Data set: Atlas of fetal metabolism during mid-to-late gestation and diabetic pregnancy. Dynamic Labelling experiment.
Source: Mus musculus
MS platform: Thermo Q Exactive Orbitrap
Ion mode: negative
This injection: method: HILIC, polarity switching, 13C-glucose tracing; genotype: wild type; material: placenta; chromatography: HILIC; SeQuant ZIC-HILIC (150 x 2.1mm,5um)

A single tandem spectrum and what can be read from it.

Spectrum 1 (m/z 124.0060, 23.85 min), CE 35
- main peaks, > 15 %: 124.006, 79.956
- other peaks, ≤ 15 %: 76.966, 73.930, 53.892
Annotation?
Likely inorganic or metal-containing ion. (p = 0.65) The spectrum may be mixed.
